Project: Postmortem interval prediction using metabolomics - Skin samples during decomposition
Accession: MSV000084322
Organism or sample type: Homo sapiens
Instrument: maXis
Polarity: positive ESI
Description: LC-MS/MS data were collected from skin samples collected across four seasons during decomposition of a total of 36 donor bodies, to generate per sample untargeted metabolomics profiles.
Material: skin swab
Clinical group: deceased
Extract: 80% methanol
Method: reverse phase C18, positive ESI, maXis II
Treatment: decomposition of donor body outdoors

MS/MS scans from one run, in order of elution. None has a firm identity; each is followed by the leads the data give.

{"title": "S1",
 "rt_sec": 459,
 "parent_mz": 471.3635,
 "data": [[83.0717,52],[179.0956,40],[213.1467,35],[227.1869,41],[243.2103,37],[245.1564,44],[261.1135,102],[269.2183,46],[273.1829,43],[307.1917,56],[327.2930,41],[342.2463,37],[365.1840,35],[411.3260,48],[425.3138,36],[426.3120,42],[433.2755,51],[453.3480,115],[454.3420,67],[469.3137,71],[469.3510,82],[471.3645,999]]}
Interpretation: Neutral losses: NH3 to 454.3420. No formula scored well. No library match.

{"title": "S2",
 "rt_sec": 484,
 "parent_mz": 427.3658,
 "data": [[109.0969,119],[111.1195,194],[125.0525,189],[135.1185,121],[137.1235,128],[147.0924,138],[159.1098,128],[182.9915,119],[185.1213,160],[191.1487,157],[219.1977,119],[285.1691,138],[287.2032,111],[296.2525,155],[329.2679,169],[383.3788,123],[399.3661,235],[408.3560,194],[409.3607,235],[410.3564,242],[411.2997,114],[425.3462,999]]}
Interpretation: Neutral losses: CO2 to 383.3788. Low-mass fragments fit 135.1185 C10H15+. No formula scored well. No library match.

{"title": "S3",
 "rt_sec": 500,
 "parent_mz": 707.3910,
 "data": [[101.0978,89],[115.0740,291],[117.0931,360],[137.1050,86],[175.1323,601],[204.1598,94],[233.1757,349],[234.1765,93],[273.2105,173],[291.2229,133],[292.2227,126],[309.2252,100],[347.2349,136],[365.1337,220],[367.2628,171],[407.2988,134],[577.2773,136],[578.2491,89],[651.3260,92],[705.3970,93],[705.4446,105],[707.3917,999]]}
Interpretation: Neutral losses: C4H8 to 651.3260. Low-mass fragments fit 101.0978 C6H13O+. No formula scored well. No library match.

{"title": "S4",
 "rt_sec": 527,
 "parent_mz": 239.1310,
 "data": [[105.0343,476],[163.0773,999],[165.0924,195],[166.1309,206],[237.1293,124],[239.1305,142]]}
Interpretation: Tentative formulas, best first: C10H23O4S+, score 0.09. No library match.

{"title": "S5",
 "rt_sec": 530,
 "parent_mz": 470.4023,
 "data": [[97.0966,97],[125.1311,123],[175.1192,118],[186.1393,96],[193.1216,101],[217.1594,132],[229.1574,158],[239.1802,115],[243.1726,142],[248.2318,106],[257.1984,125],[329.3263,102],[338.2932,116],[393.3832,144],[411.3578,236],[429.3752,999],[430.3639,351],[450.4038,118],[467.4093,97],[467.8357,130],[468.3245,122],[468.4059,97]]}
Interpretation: Low-mass fragments fit 125.1311 C9H17+. Tentative formulas, best first: C31H52NO2+, score 0.26. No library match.

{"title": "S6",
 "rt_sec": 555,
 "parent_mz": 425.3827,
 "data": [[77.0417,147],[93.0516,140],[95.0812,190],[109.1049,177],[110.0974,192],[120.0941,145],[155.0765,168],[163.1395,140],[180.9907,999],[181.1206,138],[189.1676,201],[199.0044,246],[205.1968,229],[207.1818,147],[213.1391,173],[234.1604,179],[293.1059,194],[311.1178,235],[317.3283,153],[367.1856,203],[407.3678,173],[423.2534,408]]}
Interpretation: Low-mass fragments fit 110.0974 C7H12N+. No formula scored well. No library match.
